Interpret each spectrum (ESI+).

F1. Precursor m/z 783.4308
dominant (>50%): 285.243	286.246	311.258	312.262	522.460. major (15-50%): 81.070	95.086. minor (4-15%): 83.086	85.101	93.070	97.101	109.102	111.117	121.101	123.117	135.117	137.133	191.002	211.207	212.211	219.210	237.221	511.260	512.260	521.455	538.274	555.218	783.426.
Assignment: Fragments with one fitting formula: 137.133 C10H17+, 135.117 C10H15+, 123.117 C9H15+, 121.101 C9H13+, 111.117 C8H15+, 109.102 C8H13+, 97.101 C7H13+, 95.086 C7H11+, 93.070 C7H9+, 85.101 C6H13+, 83.086 C6H11+, 81.070 C6H9+. It comes off at 781 s.

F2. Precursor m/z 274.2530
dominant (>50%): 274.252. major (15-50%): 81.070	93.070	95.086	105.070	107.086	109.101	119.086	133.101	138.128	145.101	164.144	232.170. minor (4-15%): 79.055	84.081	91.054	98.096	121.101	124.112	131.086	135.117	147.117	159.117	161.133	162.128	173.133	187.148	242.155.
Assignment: C19H32N+; most likely C19H31N as [M+H]+. No structure assigned. It comes off at 532 s.
Peaks: 79.055 = C6H7+; 81.070 = C6H9+; 84.081 = C5H10N+; 91.054 = C7H7+; 93.070 = C7H9+; 95.086 = C7H11+; 98.096 = C6H12N+; 105.070 = C8H9+; 107.086 = C8H11+; 109.101 = C8H13+; 119.086 = C9H11+; 121.101 = C9H13+; 124.112 = C8H14N+; 131.086 = C10H11+; 133.101 = C10H13+; 135.117 = C10H15+; 138.128 = C9H16N+; 145.101 = C11H13+; 147.117 = C11H15+; 159.117 = C12H15+; 161.133 = C12H17+; 162.128 = C11H16N+; 164.144 = C11H18N+; 173.133 = C13H17+; 187.148 = C14H19+; 274.252 = C19H32N+ (precursor)

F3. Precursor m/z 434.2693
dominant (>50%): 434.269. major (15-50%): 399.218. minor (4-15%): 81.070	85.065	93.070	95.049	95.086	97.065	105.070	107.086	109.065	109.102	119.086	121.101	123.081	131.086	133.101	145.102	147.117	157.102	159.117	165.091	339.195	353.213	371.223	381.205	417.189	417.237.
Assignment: Fragments with one fitting formula: 165.091 C10H13O2+, 159.117 C12H15+, 157.102 C12H13+, 147.117 C11H15+, 145.102 C11H13+, 133.101 C10H13+, 131.086 C10H11+, 123.081 C8H11O+, 121.101 C9H13+, 119.086 C9H11+, 109.102 C8H13+, 107.086 C8H11+, 105.070 C8H9+, 97.065 C6H9O+, 95.086 C7H11+, 95.049 C6H7O+, 93.070 C7H9+, 85.065 C5H9O+, 81.070 C6H9+. It comes off at 519 s.

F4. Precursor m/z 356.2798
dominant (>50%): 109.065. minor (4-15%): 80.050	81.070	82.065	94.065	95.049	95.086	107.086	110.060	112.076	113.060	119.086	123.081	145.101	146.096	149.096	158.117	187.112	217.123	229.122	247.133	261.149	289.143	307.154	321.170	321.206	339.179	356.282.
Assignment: C20H38NO4+; most likely C20H34O4 as [M+NH4]+. No structure assigned. It comes off at 519 s.
Peaks: 81.070 = C6H9+; 95.049 = C6H7O+; 95.086 = C7H11+; 107.086 = C8H11+; 109.065 = C7H9O+; 113.060 = C6H9O2+; 119.086 = C9H11+; 123.081 = C8H11O+; 145.101 = C11H13+; 149.096 = C10H13O+; 158.117 = C8H16NO2+; 187.112 = C13H15O+; 356.282 = C20H38NO4+ (precursor)

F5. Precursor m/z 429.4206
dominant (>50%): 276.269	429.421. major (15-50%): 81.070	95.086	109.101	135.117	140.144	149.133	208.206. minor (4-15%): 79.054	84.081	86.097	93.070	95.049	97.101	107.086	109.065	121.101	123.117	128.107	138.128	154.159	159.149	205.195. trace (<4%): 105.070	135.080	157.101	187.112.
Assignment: [M+H]+ of C29H52N2; a weak lead is CC(C)=CCNCCCCN(CC=C(C)C)CC1C(C)=CCC2C(C)(C)CCCC12C or something close to it. It comes off at 540 s.
Peaks: 79.054 = C6H7+; 81.070 = C6H9+; 84.081 = C5H10N+; 86.097 = C5H12N+; 93.070 = C7H9+; 95.086 = C7H11+; 97.101 = C7H13+; 107.086 = C8H11+; 109.101 = C8H13+; 121.101 = C9H13+; 123.117 = C9H15+; 135.117 = C10H15+; 138.128 = C9H16N+; 140.144 = C9H18N+; 149.133 = C11H17+; 154.159 = C10H20N+; 205.195 = C15H25+; 208.206 = C14H26N+; 276.269 = C19H34N+; 429.421 = C29H53N2+ (precursor)
Possible structures for C29H52N2 [M+H]+ (probability): 19% CC(C)=CCNCCCCN(CC=C(C)C)CC1C(C)=CCC2C(C)(C)CCCC12C; 10% CC(C)=CCCC(C)=CCCC(C)=CCNCCCCNCC=C(C)CCC=C(C)C (in silico); 71% other

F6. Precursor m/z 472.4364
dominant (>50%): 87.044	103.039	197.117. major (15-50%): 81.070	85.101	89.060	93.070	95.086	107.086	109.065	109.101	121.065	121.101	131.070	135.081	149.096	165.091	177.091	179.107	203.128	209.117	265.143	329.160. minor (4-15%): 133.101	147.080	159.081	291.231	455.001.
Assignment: Ion formula probably C28H58NO4+. It comes off at 632 s.
Peaks: 81.070 = C6H9+; 85.101 = C6H13+; 87.044 = C4H7O2+; 93.070 = C7H9+; 95.086 = C7H11+; 103.039 = C4H7O3+; 107.086 = C8H11+; 109.065 = C7H9O+; 109.101 = C8H13+; 121.065 = C8H9O+; 121.101 = C9H13+; 131.070 = C6H11O3+; 133.101 = C10H13+; 135.081 = C9H11O+; 147.080 = C10H11O+; 149.096 = C10H13O+; 165.091 = C10H13O2+; 179.107 = C11H15O2+; 197.117 = C11H17O3+; 203.128 = C10H19O4+

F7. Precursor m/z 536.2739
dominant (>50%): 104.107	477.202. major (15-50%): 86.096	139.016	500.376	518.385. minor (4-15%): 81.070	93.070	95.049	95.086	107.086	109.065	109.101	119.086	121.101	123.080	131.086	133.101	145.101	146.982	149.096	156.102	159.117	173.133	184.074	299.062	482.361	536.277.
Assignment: Fragments with one fitting formula: 173.133 C13H17+, 159.117 C12H15+, 156.102 C8H14NO2+, 149.096 C10H13O+, 145.101 C11H13+, 133.101 C10H13+, 131.086 C10H11+, 123.080 C8H11O+, 121.101 C9H13+, 119.086 C9H11+, 109.101 C8H13+, 109.065 C7H9O+, 107.086 C8H11+, 104.107 C5H14NO+, 95.086 C7H11+, 95.049 C6H7O+, 93.070 C7H9+, 86.096 C5H12N+, 81.070 C6H9+. It comes off at 553 s.

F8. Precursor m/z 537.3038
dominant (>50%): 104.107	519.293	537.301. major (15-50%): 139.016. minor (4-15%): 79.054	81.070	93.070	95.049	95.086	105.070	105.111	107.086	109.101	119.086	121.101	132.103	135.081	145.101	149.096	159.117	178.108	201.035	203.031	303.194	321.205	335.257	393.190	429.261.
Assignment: C27H46NaO9+; most likely C27H46O9 as [M+Na]+. No structure assigned. It comes off at 572 s.
Peaks: 79.054 = C6H7+; 81.070 = C6H9+; 93.070 = C7H9+; 95.049 = C6H7O+; 95.086 = C7H11+; 105.070 = C8H9+; 107.086 = C8H11+; 109.101 = C8H13+; 119.086 = C9H11+; 121.101 = C9H13+; 135.081 = C9H11O+; 145.101 = C11H13+; 149.096 = C10H13O+; 159.117 = C12H15+; 203.031 = C9H8NaO4+; 303.194 = C17H28NaO3+; 321.205 = C17H30NaO4+; 393.190 = C19H30NaO7+; 429.261 = C24H38NaO5+; 519.293 = C27H44NaO8+; 537.301 = C27H46NaO9+ (precursor)

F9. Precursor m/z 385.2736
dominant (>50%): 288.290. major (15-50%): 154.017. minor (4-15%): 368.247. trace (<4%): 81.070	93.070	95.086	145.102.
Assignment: Ion formula probably C17H41N2O5S+. This ion alone may not settle the call. It comes off at 605 s.
Peaks: 154.017 = C3H8NO4S+; 288.290 = C17H38NO2+; 368.247 = C17H38NO5S+

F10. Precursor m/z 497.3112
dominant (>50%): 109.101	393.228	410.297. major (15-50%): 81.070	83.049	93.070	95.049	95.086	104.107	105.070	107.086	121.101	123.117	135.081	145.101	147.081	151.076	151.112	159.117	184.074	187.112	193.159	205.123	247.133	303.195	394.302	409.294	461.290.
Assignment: Precursor loses 2 H2O to 461.290. Fragments with one fitting formula: 159.117 C12H15+, 151.112 C10H15O+, 151.076 C9H11O2+, 145.101 C11H13+, 123.117 C9H15+, 121.101 C9H13+, 109.101 C8H13+, 107.086 C8H11+, 105.070 C8H9+, 104.107 C5H14NO+, 95.086 C7H11+, 95.049 C6H7O+, 93.070 C7H9+, 83.049 C5H7O+, 81.070 C6H9+. It comes off at 612 s.

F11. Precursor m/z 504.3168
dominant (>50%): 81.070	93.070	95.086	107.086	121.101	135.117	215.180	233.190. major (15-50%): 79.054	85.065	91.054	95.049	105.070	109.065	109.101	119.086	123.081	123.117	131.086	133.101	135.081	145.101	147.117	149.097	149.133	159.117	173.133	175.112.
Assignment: C25H46NO9+; most likely C25H42O9 as [M+NH4]+. No structure assigned. It comes off at 570 s.
Peaks: 79.054 = C6H7+; 81.070 = C6H9+; 85.065 = C5H9O+; 91.054 = C7H7+; 93.070 = C7H9+; 95.049 = C6H7O+; 95.086 = C7H11+; 105.070 = C8H9+; 107.086 = C8H11+; 109.065 = C7H9O+; 109.101 = C8H13+; 119.086 = C9H11+; 121.101 = C9H13+; 123.081 = C8H11O+; 123.117 = C9H15+; 131.086 = C10H11+; 133.101 = C10H13+; 135.081 = C9H11O+; 135.117 = C10H15+; 145.101 = C11H13+; 147.117 = C11H15+; 149.097 = C10H13O+; 149.133 = C11H17+; 159.117 = C12H15+; 173.133 = C13H17+; 175.112 = C12H15O+; 215.180 = C16H23+; 233.190 = C16H25O+

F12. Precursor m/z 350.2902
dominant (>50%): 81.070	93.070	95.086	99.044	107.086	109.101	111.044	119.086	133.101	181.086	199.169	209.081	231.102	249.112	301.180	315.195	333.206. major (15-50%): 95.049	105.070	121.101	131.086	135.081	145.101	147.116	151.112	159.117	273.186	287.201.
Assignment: Ion formula probably C18H40NO5+. This spectrum alone may not be enough to confirm it. It comes off at 598 s.
Peaks: 81.070 = C6H9+; 93.070 = C7H9+; 95.049 = C6H7O+; 95.086 = C7H11+; 99.044 = C5H7O2+; 105.070 = C8H9+; 107.086 = C8H11+; 109.101 = C8H13+; 111.044 = C6H7O2+; 119.086 = C9H11+; 121.101 = C9H13+; 131.086 = C10H11+; 133.101 = C10H13+; 135.081 = C9H11O+; 145.101 = C11H13+; 147.116 = C11H15+; 151.112 = C10H15O+; 159.117 = C12H15+

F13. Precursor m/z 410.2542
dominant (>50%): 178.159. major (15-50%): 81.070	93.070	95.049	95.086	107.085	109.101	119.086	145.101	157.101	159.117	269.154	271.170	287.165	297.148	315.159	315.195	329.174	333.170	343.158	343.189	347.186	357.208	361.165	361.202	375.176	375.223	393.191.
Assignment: Ion formula probably C22H36NO6+. It comes off at 523 s.
Peaks: 81.070 = C6H9+; 93.070 = C7H9+; 95.049 = C6H7O+; 95.086 = C7H11+; 107.085 = C8H11+; 109.101 = C8H13+; 119.086 = C9H11+; 145.101 = C11H13+; 157.101 = C12H13+; 159.117 = C12H15+; 178.159 = C12H20N+; 297.148 = C19H21O3+; 315.159 = C19H23O4+; 315.195 = C20H27O3+; 329.174 = C20H25O4+; 333.170 = C19H25O5+; 347.186 = C20H27O5+

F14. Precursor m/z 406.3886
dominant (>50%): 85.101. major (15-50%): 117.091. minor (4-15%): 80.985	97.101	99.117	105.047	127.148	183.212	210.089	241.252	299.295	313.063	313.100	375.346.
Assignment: Ion formula probably C23H52NO4+. It comes off at 708 s.
Peaks: 85.101 = C6H13+; 97.101 = C7H13+; 99.117 = C7H15+; 117.091 = C6H13O2+; 127.148 = C9H19+; 183.212 = C13H27+; 375.346 = C22H47O4+
Possible structures for C23H48O4 [M+NH4]+ (probability): 15% CCCCCCCCCCCCCOCC(C)OCC(C)OCC(C)OC (in silico); 85% other

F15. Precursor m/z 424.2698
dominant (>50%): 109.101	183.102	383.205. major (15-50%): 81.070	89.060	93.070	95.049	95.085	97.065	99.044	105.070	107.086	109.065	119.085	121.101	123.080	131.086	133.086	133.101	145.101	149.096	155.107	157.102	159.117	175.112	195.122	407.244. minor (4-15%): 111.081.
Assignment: C23H38NO6+; most likely C23H34O6 as [M+NH4]+. No structure assigned. It comes off at 626 s.
Peaks: 81.070 = C6H9+; 93.070 = C7H9+; 95.049 = C6H7O+; 95.085 = C7H11+; 97.065 = C6H9O+; 99.044 = C5H7O2+; 105.070 = C8H9+; 107.086 = C8H11+; 109.065 = C7H9O+; 109.101 = C8H13+; 111.081 = C7H11O+; 119.085 = C9H11+; 121.101 = C9H13+; 123.080 = C8H11O+; 131.086 = C10H11+; 133.101 = C10H13+; 145.101 = C11H13+; 149.096 = C10H13O+; 155.107 = C9H15O2+; 157.102 = C12H13+; 159.117 = C12H15+; 175.112 = C12H15O+; 183.102 = C10H15O3+; 195.122 = C8H19O5+; 407.244 = C23H35O6+

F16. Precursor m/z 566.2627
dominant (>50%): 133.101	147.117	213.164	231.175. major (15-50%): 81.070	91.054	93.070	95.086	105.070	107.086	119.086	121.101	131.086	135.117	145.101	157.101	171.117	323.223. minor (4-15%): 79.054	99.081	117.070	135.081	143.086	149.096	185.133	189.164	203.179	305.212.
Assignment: A weak lead: SQMG 16:4, C25H40O11S, [M+NH4]+. It comes off at 529 s.
Peaks: 79.054 = C6H7+; 81.070 = C6H9+; 91.054 = C7H7+; 93.070 = C7H9+; 95.086 = C7H11+; 99.081 = C6H11O+; 105.070 = C8H9+; 107.086 = C8H11+; 117.070 = C9H9+; 119.086 = C9H11+; 121.101 = C9H13+; 131.086 = C10H11+; 133.101 = C10H13+; 135.081 = C9H11O+; 135.117 = C10H15+; 143.086 = C11H11+; 145.101 = C11H13+; 147.117 = C11H15+; 149.096 = C10H13O+; 157.101 = C12H13+; 171.117 = C13H15+; 185.133 = C14H17+; 189.164 = C14H21+; 203.179 = C15H23+; 213.164 = C16H21+; 231.175 = C16H23O+; 305.212 = C19H29O3+; 323.223 = C19H31O4+

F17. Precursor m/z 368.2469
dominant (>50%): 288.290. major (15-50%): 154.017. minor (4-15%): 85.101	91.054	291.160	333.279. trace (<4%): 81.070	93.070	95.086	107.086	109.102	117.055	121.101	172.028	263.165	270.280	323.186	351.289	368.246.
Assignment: C17H38NO5S+; most likely C17H37NO5S as [M+H]+. No structure assigned. It comes off at 604 s.
Peaks: 85.101 = C6H13+; 91.054 = C7H7+; 154.017 = C3H8NO4S+; 288.290 = C17H38NO2+; 368.246 = C17H38NO5S+ (precursor)

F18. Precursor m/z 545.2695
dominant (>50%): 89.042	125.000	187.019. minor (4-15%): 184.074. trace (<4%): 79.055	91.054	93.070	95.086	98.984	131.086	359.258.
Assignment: Formula candidates: C27H46O7PS+ (95% of fragment height). It comes off at 573 s.

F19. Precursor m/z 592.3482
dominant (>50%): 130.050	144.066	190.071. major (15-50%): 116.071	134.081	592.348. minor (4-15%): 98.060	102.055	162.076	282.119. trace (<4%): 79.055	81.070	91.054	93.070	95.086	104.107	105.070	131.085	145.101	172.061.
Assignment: Ion formula probably C32H50NO9+. This scan alone may not settle the call. It comes off at 584 s.
Peaks: 98.060 = C5H8NO+; 102.055 = C4H8NO2+; 116.071 = C5H10NO2+; 130.050 = C5H8NO3+; 134.081 = C5H12NO3+; 144.066 = C6H10NO3+; 162.076 = C6H12NO4+; 190.071 = C7H12NO5+; 282.119 = C10H20NO8+; 592.348 = C32H50NO9+ (precursor)

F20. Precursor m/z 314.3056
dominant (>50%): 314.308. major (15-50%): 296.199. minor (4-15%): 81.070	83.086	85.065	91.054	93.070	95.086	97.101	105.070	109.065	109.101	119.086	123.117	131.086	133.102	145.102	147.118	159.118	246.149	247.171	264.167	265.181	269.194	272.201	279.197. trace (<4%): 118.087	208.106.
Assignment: Fragments with one fitting formula: 118.087 C5H12NO2+, 109.101 C8H13+, 109.065 C7H9O+, 105.070 C8H9+, 97.101 C7H13+, 95.086 C7H11+, 93.070 C7H9+, 91.054 C7H7+, 85.065 C5H9O+, 83.086 C6H11+, 81.070 C6H9+. It comes off at 593 s.

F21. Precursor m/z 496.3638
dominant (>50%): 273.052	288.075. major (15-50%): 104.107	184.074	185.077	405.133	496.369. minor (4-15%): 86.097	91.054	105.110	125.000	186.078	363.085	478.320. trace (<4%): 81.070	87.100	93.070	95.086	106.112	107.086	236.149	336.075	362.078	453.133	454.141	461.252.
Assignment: Fragments with one fitting formula: 104.107 C5H14NO+, 91.054 C7H7+, 86.097 C5H12N+. It comes off at 580 s.

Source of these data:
Source given for the study: Ocean Environmental Samples
Acquired on: Q Exactive
Method: Q Exactive LC-MS
Study: 220420 PlumesBlooms EnvMetabOrbi
